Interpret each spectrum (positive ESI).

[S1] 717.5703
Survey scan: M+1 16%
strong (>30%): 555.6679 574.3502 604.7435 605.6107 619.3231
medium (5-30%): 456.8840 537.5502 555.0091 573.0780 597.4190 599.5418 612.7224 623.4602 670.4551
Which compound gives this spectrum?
Best ion formula, uncertain: C40H78NO9+. What was isolated is the M+1 isotope of that ion. It comes off at 2901 s. CE 35.

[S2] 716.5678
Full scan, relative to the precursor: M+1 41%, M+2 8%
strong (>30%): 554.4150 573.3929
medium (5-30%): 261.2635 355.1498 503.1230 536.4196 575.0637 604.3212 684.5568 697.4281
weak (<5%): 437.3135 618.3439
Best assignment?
Best ion formula, uncertain: C40H78NO9+. This scan alone may not settle the call. It comes off at 2902 s. CE 35.

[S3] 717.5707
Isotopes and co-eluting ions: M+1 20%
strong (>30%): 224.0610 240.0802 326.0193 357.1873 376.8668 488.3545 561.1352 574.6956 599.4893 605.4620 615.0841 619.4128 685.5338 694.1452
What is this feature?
Best ion formula, uncertain: C40H78NO9+. What was isolated is the M+1 isotope of that ion. It comes off at 2903 s. CE 35.

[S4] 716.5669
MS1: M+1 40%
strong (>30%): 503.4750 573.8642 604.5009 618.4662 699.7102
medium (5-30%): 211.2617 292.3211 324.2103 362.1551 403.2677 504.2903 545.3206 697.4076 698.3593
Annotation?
Best ion formula, uncertain: C40H78NO9+. This scan alone may not settle the call. Much of the strong signal is not assigned to this ion. It comes off at 2904 s. CE 35.

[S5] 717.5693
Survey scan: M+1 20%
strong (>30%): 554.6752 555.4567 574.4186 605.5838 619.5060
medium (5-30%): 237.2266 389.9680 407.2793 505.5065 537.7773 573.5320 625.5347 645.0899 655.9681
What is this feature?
Best ion formula, uncertain: C40H78NO9+. What was isolated is the M+1 isotope of that ion. It comes off at 2905 s. CE 35.

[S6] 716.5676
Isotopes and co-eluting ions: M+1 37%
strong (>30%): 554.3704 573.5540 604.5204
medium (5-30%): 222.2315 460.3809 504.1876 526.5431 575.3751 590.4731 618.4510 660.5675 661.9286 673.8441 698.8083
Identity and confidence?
Best ion formula, uncertain: C40H78NO9+. This scan alone may not settle the call. It comes off at 2906 s. CE 35.

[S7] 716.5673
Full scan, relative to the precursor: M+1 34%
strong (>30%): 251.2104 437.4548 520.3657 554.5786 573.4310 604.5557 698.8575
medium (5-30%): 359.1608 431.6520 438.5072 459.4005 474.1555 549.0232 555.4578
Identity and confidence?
Best ion formula, uncertain: C40H78NO9+. This scan alone may not settle the call. Estimated probability 0.69. It comes off at 2908 s. CE 35.

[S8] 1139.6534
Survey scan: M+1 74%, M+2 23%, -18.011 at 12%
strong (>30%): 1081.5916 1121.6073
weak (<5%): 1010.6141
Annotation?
Likely Aureobasidin A, CCC(C)C1NC(=O)C2CCCN2C(=O)C(Cc2ccccc2)N(C)C(=O)C(Cc2ccccc2)NC(=O)C(C(C)C)N(C)C(=O)C(C(C)CC)OC(=O)C(C(C)(C)O)N(C)C(=O)C(CC(C)C)NC(=O)C(C(C)C)N(C)C1=O or a close isomer (C60H92N8O11, [M+K]+). This ion alone may not settle the call. Estimated probability 0.76. It comes off at 2909 s. CE 35.

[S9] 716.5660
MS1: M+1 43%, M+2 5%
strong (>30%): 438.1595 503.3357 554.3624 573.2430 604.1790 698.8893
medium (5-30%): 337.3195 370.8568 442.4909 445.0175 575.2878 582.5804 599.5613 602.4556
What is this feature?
Best ion formula, uncertain: C40H78NO9+. This scan alone may not settle the call. Much of the strong signal is not assigned to this ion. It comes off at 2910 s. CE 35.

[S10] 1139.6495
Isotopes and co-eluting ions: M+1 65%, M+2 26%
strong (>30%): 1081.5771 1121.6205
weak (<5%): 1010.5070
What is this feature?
Likely Aureobasidin A, CCC(C)C1NC(=O)C2CCCN2C(=O)C(Cc2ccccc2)N(C)C(=O)C(Cc2ccccc2)NC(=O)C(C(C)C)N(C)C(=O)C(C(C)CC)OC(=O)C(C(C)(C)O)N(C)C(=O)C(CC(C)C)NC(=O)C(C(C)C)N(C)C1=O or a close isomer (C60H92N8O11, [M+K]+). This ion alone may not settle the call. Estimated probability 0.75. It comes off at 2911 s. CE 35.

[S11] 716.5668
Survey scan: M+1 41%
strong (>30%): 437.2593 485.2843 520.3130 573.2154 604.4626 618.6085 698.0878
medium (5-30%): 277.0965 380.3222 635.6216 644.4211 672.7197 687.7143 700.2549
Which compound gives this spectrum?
Best ion formula, uncertain: C40H78NO9+. This scan alone may not settle the call. Much of the strong signal is not assigned to this ion. It comes off at 2912 s. CE 35.

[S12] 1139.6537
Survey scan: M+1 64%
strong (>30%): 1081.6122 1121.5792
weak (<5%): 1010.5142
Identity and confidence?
[M+K]+ of C60H92N8O11; a weak lead is Aureobasidin A, CCC(C)C1NC(=O)C2CCCN2C(=O)C(Cc2ccccc2)N(C)C(=O)C(Cc2ccccc2)NC(=O)C(C(C)C)N(C)C(=O)C(C(C)CC)OC(=O)C(C(C)(C)O)N(C)C(=O)C(CC(C)C)NC(=O)C(C(C)C)N(C)C1=O or something close to it. This ion alone may not settle the call. Estimated probability 0.51. It comes off at 2913 s. CE 35.

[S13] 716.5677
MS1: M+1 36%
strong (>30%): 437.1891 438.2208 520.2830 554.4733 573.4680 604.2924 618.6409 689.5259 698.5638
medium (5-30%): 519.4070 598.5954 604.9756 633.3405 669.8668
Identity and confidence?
Best ion formula, uncertain: C40H78NO9+. This scan alone may not settle the call. Much of the strong signal is not assigned to this ion. It comes off at 2914 s. CE 35.

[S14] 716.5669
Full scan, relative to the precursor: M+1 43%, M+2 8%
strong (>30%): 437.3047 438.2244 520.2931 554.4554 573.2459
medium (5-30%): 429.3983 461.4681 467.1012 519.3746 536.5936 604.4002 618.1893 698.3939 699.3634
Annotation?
Best ion formula, uncertain: C40H78NO9+. This scan alone may not settle the call. Much of the strong signal is not assigned to this ion. It comes off at 2916 s. CE 35.

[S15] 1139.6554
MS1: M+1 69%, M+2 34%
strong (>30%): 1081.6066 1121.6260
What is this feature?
[M+K]+ of C60H92N8O11; a weak lead is Aureobasidin A, CCC(C)C1NC(=O)C2CCCN2C(=O)C(Cc2ccccc2)N(C)C(=O)C(Cc2ccccc2)NC(=O)C(C(C)C)N(C)C(=O)C(C(C)CC)OC(=O)C(C(C)(C)O)N(C)C(=O)C(CC(C)C)NC(=O)C(C(C)C)N(C)C1=O or something close to it. This ion alone may not settle the call. Estimated probability 0.62. It comes off at 2916 s. CE 35.

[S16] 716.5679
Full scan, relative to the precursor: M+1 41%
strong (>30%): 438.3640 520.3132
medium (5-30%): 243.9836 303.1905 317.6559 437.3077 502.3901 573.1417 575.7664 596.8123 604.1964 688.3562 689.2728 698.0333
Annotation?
Best ion formula, uncertain: C40H78NO9+. This scan alone may not settle the call. Much of the strong signal is not assigned to this ion. It comes off at 2918 s. CE 35.

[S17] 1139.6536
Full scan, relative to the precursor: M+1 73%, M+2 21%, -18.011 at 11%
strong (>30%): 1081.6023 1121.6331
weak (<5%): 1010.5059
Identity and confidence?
Likely Aureobasidin A, CCC(C)C1NC(=O)C2CCCN2C(=O)C(Cc2ccccc2)N(C)C(=O)C(Cc2ccccc2)NC(=O)C(C(C)C)N(C)C(=O)C(C(C)CC)OC(=O)C(C(C)(C)O)N(C)C(=O)C(CC(C)C)NC(=O)C(C(C)C)N(C)C1=O or a close isomer (C60H92N8O11, [M+K]+). This ion alone may not settle the call. Estimated probability 0.77. It comes off at 2920 s. CE 35.

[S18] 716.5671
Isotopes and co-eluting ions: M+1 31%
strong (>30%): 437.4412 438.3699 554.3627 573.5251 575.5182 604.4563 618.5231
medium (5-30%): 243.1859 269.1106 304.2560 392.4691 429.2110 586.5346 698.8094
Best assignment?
Best ion formula, uncertain: C40H78NO9+. This scan alone may not settle the call. Estimated probability 0.71. It comes off at 2922 s. CE 35.

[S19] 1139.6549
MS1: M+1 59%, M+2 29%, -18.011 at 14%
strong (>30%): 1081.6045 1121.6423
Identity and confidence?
Likely Aureobasidin A, CCC(C)C1NC(=O)C2CCCN2C(=O)C(Cc2ccccc2)N(C)C(=O)C(Cc2ccccc2)NC(=O)C(C(C)C)N(C)C(=O)C(C(C)CC)OC(=O)C(C(C)(C)O)N(C)C(=O)C(CC(C)C)NC(=O)C(C(C)C)N(C)C1=O or a close isomer (C60H92N8O11, [M+K]+). This ion alone may not settle the call. Estimated probability 0.76. It comes off at 2922 s. CE 35.

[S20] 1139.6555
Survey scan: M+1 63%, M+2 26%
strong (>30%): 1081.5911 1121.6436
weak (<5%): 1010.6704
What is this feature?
Likely Aureobasidin A, CCC(C)C1NC(=O)C2CCCN2C(=O)C(Cc2ccccc2)N(C)C(=O)C(Cc2ccccc2)NC(=O)C(C(C)C)N(C)C(=O)C(C(C)CC)OC(=O)C(C(C)(C)O)N(C)C(=O)C(CC(C)C)NC(=O)C(C(C)C)N(C)C1=O or a close isomer (C60H92N8O11, [M+K]+). This ion alone may not settle the call. Estimated probability 0.74. It comes off at 2923 s. CE 35.

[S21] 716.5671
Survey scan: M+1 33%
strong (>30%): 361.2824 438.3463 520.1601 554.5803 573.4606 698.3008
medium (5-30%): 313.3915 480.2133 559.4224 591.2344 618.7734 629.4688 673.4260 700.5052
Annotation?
Best ion formula, uncertain: C40H78NO9+. This scan alone may not settle the call. Much of the strong signal is not assigned to this ion. It comes off at 2924 s. CE 35.

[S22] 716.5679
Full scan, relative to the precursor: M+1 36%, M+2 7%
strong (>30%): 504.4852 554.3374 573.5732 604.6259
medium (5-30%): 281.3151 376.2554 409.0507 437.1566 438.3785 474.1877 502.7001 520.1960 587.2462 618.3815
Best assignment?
Best ion formula, uncertain: C40H78NO9+. This scan alone may not settle the call. Much of the strong signal is not assigned to this ion. It comes off at 2925 s. CE 35.

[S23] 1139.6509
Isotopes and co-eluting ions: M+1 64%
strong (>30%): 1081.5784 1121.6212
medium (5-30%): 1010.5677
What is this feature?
Likely Aureobasidin A, CCC(C)C1NC(=O)C2CCCN2C(=O)C(Cc2ccccc2)N(C)C(=O)C(Cc2ccccc2)NC(=O)C(C(C)C)N(C)C(=O)C(C(C)CC)OC(=O)C(C(C)(C)O)N(C)C(=O)C(CC(C)C)NC(=O)C(C(C)C)N(C)C1=O or a close isomer (C60H92N8O11, [M+K]+). This ion alone may not settle the call. Estimated probability 0.77. It comes off at 2927 s. CE 35.

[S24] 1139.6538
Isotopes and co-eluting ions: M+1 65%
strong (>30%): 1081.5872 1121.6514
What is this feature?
[M+K]+ of C60H92N8O11; a weak lead is Aureobasidin A, CCC(C)C1NC(=O)C2CCCN2C(=O)C(Cc2ccccc2)N(C)C(=O)C(Cc2ccccc2)NC(=O)C(C(C)C)N(C)C(=O)C(C(C)CC)OC(=O)C(C(C)(C)O)N(C)C(=O)C(CC(C)C)NC(=O)C(C(C)C)N(C)C1=O or something close to it. This ion alone may not settle the call. Estimated probability 0.58. It comes off at 2931 s. CE 35.

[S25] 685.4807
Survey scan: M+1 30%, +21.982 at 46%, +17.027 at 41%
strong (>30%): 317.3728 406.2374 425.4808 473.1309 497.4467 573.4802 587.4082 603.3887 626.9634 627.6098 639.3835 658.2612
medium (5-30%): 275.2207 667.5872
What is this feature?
Peaks explained: 587.4082 C32H60O7P+, 275.2207 C15H31O4+. Best ion formula, uncertain: C38H70O8P+. Much of the strong signal is not assigned to this ion. It comes off at 2932 s. CE 35.

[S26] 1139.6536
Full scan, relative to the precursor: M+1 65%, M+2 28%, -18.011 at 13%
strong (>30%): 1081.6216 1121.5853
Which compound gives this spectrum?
Best ion formula, uncertain: C60H92KN8O11+. This ion alone may not settle the call. It comes off at 2933 s. CE 35.

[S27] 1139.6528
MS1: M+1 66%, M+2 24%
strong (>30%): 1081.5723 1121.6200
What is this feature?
[M+K]+ of C60H92N8O11; a weak lead is Aureobasidin A, CCC(C)C1NC(=O)C2CCCN2C(=O)C(Cc2ccccc2)N(C)C(=O)C(Cc2ccccc2)NC(=O)C(C(C)C)N(C)C(=O)C(C(C)CC)OC(=O)C(C(C)(C)O)N(C)C(=O)C(CC(C)C)NC(=O)C(C(C)C)N(C)C1=O or something close to it. This ion alone may not settle the call. Estimated probability 0.56. It comes off at 2934 s. CE 35.

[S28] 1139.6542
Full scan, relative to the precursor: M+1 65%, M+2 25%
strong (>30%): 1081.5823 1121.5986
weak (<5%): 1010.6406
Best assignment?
[M+K]+ of C60H92N8O11; a weak lead is Aureobasidin A, CCC(C)C1NC(=O)C2CCCN2C(=O)C(Cc2ccccc2)N(C)C(=O)C(Cc2ccccc2)NC(=O)C(C(C)C)N(C)C(=O)C(C(C)CC)OC(=O)C(C(C)(C)O)N(C)C(=O)C(CC(C)C)NC(=O)C(C(C)C)N(C)C1=O or something close to it. This ion alone may not settle the call. Estimated probability 0.54. It comes off at 2936 s. CE 35.

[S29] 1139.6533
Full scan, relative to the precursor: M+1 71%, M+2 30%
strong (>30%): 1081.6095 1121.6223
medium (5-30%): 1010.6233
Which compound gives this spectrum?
[M+K]+ of C60H92N8O11; a weak lead is Aureobasidin A, CCC(C)C1NC(=O)C2CCCN2C(=O)C(Cc2ccccc2)N(C)C(=O)C(Cc2ccccc2)NC(=O)C(C(C)C)N(C)C(=O)C(C(C)CC)OC(=O)C(C(C)(C)O)N(C)C(=O)C(CC(C)C)NC(=O)C(C(C)C)N(C)C1=O or something close to it. This ion alone may not settle the call. Estimated probability 0.55. It comes off at 2938 s. CE 35.

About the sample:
Source given for the study: Brassica oleracea var. capitata
Mass spectrometer: LTQ-FT (Thermo Fisher Scientific)
Sample metadata: cultivar: Hatukoi; tissue: leaf; organism: Brassica oleracea var. capitata
Study: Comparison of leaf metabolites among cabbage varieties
